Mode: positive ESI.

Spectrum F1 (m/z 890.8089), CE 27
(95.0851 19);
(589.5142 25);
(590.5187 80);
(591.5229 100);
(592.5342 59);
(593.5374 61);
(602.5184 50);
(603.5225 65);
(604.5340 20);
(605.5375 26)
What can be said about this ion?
Ion formula C56H106NO6+; adduct and structure open. What was isolated is the M+2 isotope of that ion. Elutes at 898 s.

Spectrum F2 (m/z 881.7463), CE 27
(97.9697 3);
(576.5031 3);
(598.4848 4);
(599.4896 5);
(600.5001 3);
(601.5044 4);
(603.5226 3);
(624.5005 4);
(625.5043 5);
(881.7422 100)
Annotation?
Ion formula C55H100NaO6+; adduct and structure open. What was isolated is the M+2 isotope of that ion. Elutes at 900 s.

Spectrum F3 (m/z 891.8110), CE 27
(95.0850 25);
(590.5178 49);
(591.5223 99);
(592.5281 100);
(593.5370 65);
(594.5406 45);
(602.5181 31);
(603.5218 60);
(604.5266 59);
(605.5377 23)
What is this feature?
Low-mass fragments fit 95.0850 C7H11+. Formula: undetermined. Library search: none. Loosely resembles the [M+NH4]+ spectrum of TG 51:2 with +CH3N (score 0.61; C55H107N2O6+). Elutes at 900 s.

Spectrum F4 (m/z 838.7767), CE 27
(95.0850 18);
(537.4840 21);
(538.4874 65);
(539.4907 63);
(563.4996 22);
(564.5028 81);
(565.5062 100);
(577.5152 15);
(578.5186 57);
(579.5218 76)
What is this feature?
Ion formula C52H102NO6+; adduct and structure open. What was isolated is the M+2 isotope of that ion. Elutes at 901 s.

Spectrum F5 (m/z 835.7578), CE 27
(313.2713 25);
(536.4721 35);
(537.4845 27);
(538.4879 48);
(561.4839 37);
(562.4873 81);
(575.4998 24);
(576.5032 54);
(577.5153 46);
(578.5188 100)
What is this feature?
Ion formula C52H100NO6+; adduct and structure open. What was isolated is the M+1 isotope of that ion. Elutes at 901 s.

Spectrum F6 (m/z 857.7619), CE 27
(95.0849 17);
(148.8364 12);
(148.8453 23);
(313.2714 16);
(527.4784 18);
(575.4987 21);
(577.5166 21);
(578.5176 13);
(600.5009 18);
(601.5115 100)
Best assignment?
Ion formula probably C55H101O6+. Elutes at 902 s.

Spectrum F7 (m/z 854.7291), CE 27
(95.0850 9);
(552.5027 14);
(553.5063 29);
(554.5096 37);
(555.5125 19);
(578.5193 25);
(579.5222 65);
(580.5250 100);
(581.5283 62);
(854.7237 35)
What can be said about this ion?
Ion formula probably C53H98NaO6+. What was isolated is the M+1 isotope of that ion. The spectrum may be mixed. Elutes at 903 s.

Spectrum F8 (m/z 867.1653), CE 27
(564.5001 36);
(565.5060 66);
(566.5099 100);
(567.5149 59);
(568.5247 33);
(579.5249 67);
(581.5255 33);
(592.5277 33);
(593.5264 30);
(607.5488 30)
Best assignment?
Formula: undetermined. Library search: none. Elutes at 903 s.

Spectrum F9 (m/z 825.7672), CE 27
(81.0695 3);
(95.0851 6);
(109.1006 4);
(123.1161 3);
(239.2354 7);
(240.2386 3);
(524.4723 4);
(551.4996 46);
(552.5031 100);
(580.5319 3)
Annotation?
Ion formula probably C50H101N2O6+. This ion alone may not settle the call. Elutes at 904 s.

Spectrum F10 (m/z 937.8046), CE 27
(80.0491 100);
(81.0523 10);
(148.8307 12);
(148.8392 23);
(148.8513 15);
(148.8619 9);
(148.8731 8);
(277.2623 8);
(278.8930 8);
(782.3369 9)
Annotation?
Ion formula probably C60H106NO6+. What was isolated is the M+1 isotope of that ion. Elutes at 904 s.

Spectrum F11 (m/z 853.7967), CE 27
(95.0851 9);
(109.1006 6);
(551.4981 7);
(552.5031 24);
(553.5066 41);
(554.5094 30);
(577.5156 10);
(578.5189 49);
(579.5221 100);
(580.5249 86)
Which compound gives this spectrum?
Low-mass fragments fit 109.1006 C8H13+, 95.0851 C7H11+. Formula: undetermined. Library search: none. Elutes at 904 s.

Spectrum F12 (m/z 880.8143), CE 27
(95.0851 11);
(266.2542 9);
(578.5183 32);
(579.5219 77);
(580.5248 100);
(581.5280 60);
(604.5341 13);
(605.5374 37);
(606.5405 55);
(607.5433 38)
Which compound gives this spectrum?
Low-mass fragments fit 95.0851 C7H11+. Formula: undetermined. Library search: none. Elutes at 904 s.

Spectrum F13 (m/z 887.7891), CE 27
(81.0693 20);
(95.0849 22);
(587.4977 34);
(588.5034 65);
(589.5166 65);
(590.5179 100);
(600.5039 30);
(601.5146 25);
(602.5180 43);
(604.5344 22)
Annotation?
Ion formula C56H104NO6+; adduct and structure open. What was isolated is the M+1 isotope of that ion. Elutes at 905 s.

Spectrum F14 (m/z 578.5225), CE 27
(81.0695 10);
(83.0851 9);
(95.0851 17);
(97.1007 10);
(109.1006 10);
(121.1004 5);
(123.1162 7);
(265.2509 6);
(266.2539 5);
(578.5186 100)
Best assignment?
Ion formula probably C37H69O4+. Elutes at 905 s.

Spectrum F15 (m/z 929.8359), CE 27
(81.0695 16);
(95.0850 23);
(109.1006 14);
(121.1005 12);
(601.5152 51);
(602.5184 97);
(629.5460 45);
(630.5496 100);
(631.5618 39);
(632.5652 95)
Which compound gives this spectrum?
Ion formula C59H110NO6+; adduct and structure open. What was isolated is the M+1 isotope of that ion. Elutes at 905 s.

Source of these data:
Organism: Helicoverpa armigera
Acquired on: Thermo Fusion Tribrid Orbitrap
Run details: material: whole larvae; time: late response (48 h); treatment: artificial diet (control); medium: artificial diet; method: positive mode; chromatography: Reversed phase; ACQUITY UPLC HSS T3 (100 x 2.1mm,1.8um)
Dataset: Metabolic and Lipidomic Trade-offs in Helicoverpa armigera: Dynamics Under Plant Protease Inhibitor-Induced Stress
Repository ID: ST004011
